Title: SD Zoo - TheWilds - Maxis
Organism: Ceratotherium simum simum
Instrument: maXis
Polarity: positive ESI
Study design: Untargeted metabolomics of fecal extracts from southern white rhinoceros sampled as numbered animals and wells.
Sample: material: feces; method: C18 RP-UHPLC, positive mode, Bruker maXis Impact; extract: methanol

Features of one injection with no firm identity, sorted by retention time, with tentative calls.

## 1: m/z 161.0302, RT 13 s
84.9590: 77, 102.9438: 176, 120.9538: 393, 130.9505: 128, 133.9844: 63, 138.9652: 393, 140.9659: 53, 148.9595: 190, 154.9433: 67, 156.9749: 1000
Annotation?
Likely inorganic or metal-containing ion. Estimated probability 0.80.

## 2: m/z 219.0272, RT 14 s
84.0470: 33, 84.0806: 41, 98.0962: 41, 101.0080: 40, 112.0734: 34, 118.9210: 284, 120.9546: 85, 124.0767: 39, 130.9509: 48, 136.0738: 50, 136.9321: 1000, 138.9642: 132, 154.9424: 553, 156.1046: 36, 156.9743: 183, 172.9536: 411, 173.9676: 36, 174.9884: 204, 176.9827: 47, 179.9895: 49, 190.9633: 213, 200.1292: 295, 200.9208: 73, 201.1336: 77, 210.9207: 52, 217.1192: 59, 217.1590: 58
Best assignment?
Likely inorganic or metal-containing ion. Estimated probability 0.80.

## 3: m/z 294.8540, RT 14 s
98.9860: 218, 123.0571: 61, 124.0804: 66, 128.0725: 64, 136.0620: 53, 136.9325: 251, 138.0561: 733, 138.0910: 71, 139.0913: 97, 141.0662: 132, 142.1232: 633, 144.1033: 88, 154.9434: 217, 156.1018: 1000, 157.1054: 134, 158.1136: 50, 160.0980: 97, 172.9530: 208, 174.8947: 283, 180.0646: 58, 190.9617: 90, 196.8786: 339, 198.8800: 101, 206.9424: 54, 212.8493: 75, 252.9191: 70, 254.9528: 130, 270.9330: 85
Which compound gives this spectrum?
Likely inorganic or metal-containing ion. This scan alone may not settle the call. Estimated probability 0.78.

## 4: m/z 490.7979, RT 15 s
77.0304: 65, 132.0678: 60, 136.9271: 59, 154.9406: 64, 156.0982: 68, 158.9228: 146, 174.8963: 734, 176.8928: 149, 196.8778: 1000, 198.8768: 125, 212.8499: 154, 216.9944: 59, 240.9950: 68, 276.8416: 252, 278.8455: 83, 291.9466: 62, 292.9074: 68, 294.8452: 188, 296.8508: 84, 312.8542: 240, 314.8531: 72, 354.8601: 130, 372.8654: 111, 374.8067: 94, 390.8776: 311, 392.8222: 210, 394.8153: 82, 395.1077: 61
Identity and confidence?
Likely inorganic or metal-containing ion. Estimated probability 0.80.

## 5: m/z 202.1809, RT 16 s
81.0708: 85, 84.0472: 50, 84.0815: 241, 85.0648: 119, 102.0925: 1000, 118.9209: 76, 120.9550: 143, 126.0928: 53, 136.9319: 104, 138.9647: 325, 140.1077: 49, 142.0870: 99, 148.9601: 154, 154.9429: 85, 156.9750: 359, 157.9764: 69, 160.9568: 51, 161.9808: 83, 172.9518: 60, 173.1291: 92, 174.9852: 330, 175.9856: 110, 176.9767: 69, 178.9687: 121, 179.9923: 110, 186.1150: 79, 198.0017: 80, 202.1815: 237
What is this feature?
[M+H]+ of C11H23NO2; best candidate, uncertain: 4-Hydroxy-1-(2-hydroxyethyl)-2,2,6,6-tetramethylpiperidine, CC1(C)CC(O)CC(C)(C)N1CCO. Much of the strong signal is not assigned to this ion.

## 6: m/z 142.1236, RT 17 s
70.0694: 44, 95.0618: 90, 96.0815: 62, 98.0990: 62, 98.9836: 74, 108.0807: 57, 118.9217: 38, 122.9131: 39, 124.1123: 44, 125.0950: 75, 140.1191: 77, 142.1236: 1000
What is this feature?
Composition C8H16NO+; not identified further. This scan alone may not settle the call.

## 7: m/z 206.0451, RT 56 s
84.9603: 91, 104.0478: 72, 105.0378: 79, 150.0577: 105, 153.0907: 55, 160.0407: 407 "C9H6NO2+", 161.0425: 59, 178.0514: 1000 "C9H8NO3+"
Identity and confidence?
[M+H]+ of C10H7NO4; best candidate, uncertain: xanthurenic acid, O=C(O)c1cc(O)c2cccc(O)c2n1. Class: Quinolines and derivatives. Estimated probability 0.64.
Ranked candidates for C10H7NO4 [M+H]+: 64% xanthurenic acid, O=C(O)c1cc(O)c2cccc(O)c2n1; 4% 6-hydroxykynurenic acid, O=C(O)c1cc(=O)c2cc(O)ccc2[nH]1; 32% other

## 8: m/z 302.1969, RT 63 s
81.0707: 125 "C6H9+", 84.0807: 92 "C5H10N+", 85.0663: 33, 95.0853: 41 "C7H11+", 102.0924: 1000 "C5H12NO+", 103.0958: 70, 123.1178: 367 "C9H15+", 124.1216: 59, 128.1093: 51 "C7H14NO+", 302.1940: 199
Annotation?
[M+H]+ of C15H27NO5; best candidate, uncertain: CC1(C)CC(OC(=O)CCC(=O)O)CC(C)(C)N1CCO. Estimated probability 0.65.
Ranked candidates for C15H27NO5 [M+H]+: 65% CC1(C)CC(OC(=O)CCC(=O)O)CC(C)(C)N1CCO; 5% CC1(C)CC(O)CC(C)(C)N1CCOC(=O)CCC(=O)O; 4% CCON1C(C)(C)CC(OC(=O)CCC(=O)O)CC1(C)C; 3% CC(O)N1C(C)(C)CC(OC(=O)CCC(=O)O)CC1(C)C; 23% other

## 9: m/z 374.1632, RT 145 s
105.0702: 20 "C8H9+", 129.1015: 25, 130.0894: 33, 133.0649: 68 "C9H9O+", 144.1013: 20 "C7H14NO2+", 151.0761: 82 "C9H11O2+", 169.0863: 56 "C9H13O3+", 175.0592: 60 "C11H11S+", 181.0705: 26, 191.0599: 24, 193.0701: 65, 205.1037: 25, 206.0878: 29 "C8H16NO3S+", 256.0968: 31 "C15H14NO3+", 257.0906: 20, 328.1578: 89 "C16H26NO4S+", 338.1376: 37, 356.1551: 409 "C17H26NO5S+", 357.1552: 67, 358.1544: 33, 374.1639: 1000 "precursor"
What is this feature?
Ion formula probably C17H28NO6S+. This scan alone may not settle the call. Estimated probability 0.78.

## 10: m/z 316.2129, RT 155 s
81.0712: 108 "C6H9+", 84.0817: 123 "C5H10N+", 102.0924: 1000 "C5H12NO+", 115.0388: 138 "C5H7O3+", 123.0468: 45, 123.1186: 369 "C9H15+", 128.1064: 128 "C7H14NO+", 165.0723: 50 "C13H9+", 172.9902: 46, 203.0856: 45, 233.0718: 43, 242.0898: 46, 251.0764: 43, 316.2142: 272 "precursor"
What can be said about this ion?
Ion C16H30NO5+, likely [M+H]+ of C16H29NO5; structure open. Class: Fatty Acyls. Estimated probability 0.89.
Ranked candidates for C16H29NO5 [M+H]+: 11% COC(=O)CCC(=O)OCCN1C(C)(C)CC(O)CC1(C)C; 3% CC1(C)CC(OC(=O)CCCC(=O)O)CC(C)(C)N1CCO (in silico); 3% COC(=O)CCC(=O)OC1CC(C)(C)N(CCO)C(C)(C)C1 (in silico); 83% other

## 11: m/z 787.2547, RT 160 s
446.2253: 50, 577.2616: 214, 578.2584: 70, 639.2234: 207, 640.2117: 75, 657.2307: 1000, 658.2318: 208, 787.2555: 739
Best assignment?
Ion formula probably C31H44N6O16P+.

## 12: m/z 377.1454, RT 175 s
116.0750: 77, 131.0009: 44, 136.0771: 269 "C8H10NO+", 137.0791: 74, 147.0449: 46 "C9H7O2+", 172.0865: 70 "C10H10N3+", 200.0832: 58 "C11H10N3O+", 203.0640: 56, 216.0810: 56 "C16H10N+", 239.0750: 42, 243.0879: 1000, 244.0876: 66 "C16H10N3+", 257.0778: 60 "C10H13N2O6+", 261.0629: 63 "C11H9N4O4+", 359.1425: 82, 360.1328: 56, 377.1467: 352 "precursor"
What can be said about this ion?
[M+H]+ of C17H20N4O6, probably Riboflavin, Cc1cc2nc3c(=O)[nH]c(=O)nc-3n(CC(O)C(O)C(O)CO)c2cc1C. Class: Pteridines and derivatives. Estimated probability 0.90.
Ranked candidates for C17H20N4O6 [M+H]+: 90% Riboflavin, Cc1cc2nc3c(=O)[nH]c(=O)nc-3n(CC(O)C(O)C(O)CO)c2cc1C; 10% other

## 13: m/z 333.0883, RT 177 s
150.0555: 31, 163.0396: 39, 223.0780: 44 "C15H11O2+", 232.0788: 32, 234.0954: 32, 243.0596: 46, 243.0913: 60 "C17H11N2+", 244.0872: 31, 259.0881: 175 "C17H11N2O+", 260.0915: 36, 261.1069: 34, 272.0909: 36, 287.0822: 1000 "C18H11N2O2+", 288.0854: 142, 289.0977: 961 "C18H13N2O2+", 290.1001: 166, 333.0869: 877 "precursor"
Annotation?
Ion C19H13N2O4+, likely [M+H]+ of C19H12N2O4; structure open. Estimated probability 0.84.
Ranked candidates for C19H12N2O4 [M+H]+: 13% O=C(O)C1=C2C(O)=Nc3cccc(c32)C2(C1)C(O)=Nc1ccccc12; 7% O=C(O)c1c2[nH]c3ccc(O)cc3c2cc2[nH]c3ccc(O)cc3c12; 80% other

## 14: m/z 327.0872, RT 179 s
84.0825: 56, 93.0718: 41 "C7H9+", 107.0484: 46 "C7H7O+", 123.0444: 90, 139.0076: 47, 163.0375: 51, 171.0473: 54, 173.0591: 71 "C11H9O2+", 195.0817: 48 "C14H11O+", 197.0607: 41 "C13H9O2+", 207.0807: 110 "C15H11O+", 211.0788: 59 "C14H11O2+", 219.0822: 158 "C16H11O+", 225.0868: 50, 235.0749: 176 "C16H11O2+", 236.0808: 85, 237.0926: 55 "C16H13O2+", 247.0751: 68 "C17H11O2+", 253.0877: 258 "C16H13O3+", 263.0714: 1000 "C17H11O3+", 264.0278: 45, 264.0751: 244, 265.0844: 97, 279.0688: 67 "C17H11O4+", 281.0803: 177 "C17H13O4+", 307.1503: 45, 309.0768: 58 "C18H13O5+", 309.2342: 53
Which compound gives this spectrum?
Ion C18H15O6+, likely [M+H]+ of C18H14O6; structure open. Estimated probability 0.84.

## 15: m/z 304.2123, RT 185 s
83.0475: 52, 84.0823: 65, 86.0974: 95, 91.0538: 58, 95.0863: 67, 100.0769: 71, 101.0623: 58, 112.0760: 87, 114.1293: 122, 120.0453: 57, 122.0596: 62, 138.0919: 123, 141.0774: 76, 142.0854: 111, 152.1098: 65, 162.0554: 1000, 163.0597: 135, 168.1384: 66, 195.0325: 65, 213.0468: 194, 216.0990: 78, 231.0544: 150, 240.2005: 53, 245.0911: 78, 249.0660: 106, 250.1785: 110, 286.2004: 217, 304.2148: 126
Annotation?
Composition C15H30NO5+; not identified further. This scan alone may not settle the call.

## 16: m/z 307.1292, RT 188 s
119.0133: 97, 123.0087: 116, 123.0447: 1000, 124.0469: 119, 128.0609: 82, 133.0638: 79, 137.0242: 201 "C7H5O3+", 147.0435: 86 "C9H7O2+", 157.0642: 110 "C11H9O+", 165.0199: 340 "C8H5O4+", 166.0208: 93, 173.0663: 97, 178.0876: 236 "C10H12NO2+", 185.0589: 236 "C7H9N2O4+", 201.1001: 125, 205.1028: 88, 213.0534: 240 "C8H9N2O5+", 219.1121: 106, 225.0564: 76 "C14H9O3+", 235.1074: 70 "C12H15N2O3+", 241.0477: 99, 244.0993: 87 "C14H14NO3+", 247.1068: 186 "C13H15N2O3+", 248.1144: 99, 265.1166: 109, 289.1191: 230 "C15H17N2O4+", 305.0959: 145, 307.1291: 441 "precursor"
What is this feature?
Ion formula probably C15H19N2O5+. Estimated probability 0.70.

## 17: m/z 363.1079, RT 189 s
215.0717: 37, 243.0654: 729 "C14H11O4+", 244.0686: 117, 257.0777: 52, 285.0765: 1000 "C16H13O5+", 286.0801: 150, 287.0824: 31
Annotation?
Ion C18H19O8+, likely [M+H]+ of C18H18O8; structure open. Estimated probability 0.86.

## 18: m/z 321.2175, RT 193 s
60.0840: 67, 103.0556: 73 "C8H7+", 105.0355: 65 "C7H5O+", 120.0817: 1000 "C8H10N+", 121.0858: 92, 122.0621: 63 "C7H8NO+", 123.0455: 198, 123.0848: 64, 137.0609: 145 "C8H9O2+", 146.0610: 996 "C9H8NO+", 147.0628: 91, 150.0551: 109 "C8H8NO2+", 160.9917: 186, 164.0730: 128 "C9H10NO2+", 166.0876: 372 "C9H12NO2+", 179.0020: 159, 192.0686: 157 "C10H10NO3+", 193.0527: 79, 197.0141: 223, 204.1416: 73 "C13H18NO+", 213.0463: 85, 215.0275: 75, 216.1370: 73, 217.0840: 66, 258.1139: 79, 262.1422: 62, 319.1055: 76, 321.2177: 933 "precursor"
Which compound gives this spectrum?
Ion formula probably C18H29N2O3+. Estimated probability 0.55.

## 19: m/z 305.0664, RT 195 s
95.0482: 63 "C6H7O+", 121.0293: 71 "C7H5O2+", 123.0446: 1000, 128.0658: 84, 131.0023: 140, 147.0442: 484 "C9H7O2+", 149.0200: 107, 149.0617: 88 "C9H9O2+", 157.0643: 161 "C11H9O+", 159.0450: 102 "C10H7O2+", 159.0821: 66 "C11H11O+", 163.0393: 95 "C9H7O3+", 169.0643: 131 "C12H9O+", 173.0602: 147 "C11H9O2+", 185.0621: 715 "C12H9O2+", 186.0652: 122, 187.0765: 94 "C12H11O2+", 189.0541: 60 "C11H9O3+", 199.0406: 276 "C12H7O3+", 200.0458: 90, 203.0681: 99, 213.0571: 440 "C13H9O3+", 214.0616: 133, 215.0712: 125 "C13H11O3+", 217.0497: 136 "C12H9O4+", 231.0651: 144 "C13H11O4+", 241.0499: 226 "C14H9O4+", 242.0527: 91
Which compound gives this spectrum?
Ion C15H13O7+, likely [M+H]+ of C15H12O7; structure open. Estimated probability 0.83.
Ranked candidates for C15H12O7 [M+H]+: 10% Pratenol B, O=C(O)C=C(C(=O)CC(=O)O)C1=Cc2ccc(O)cc2OC1; 90% other
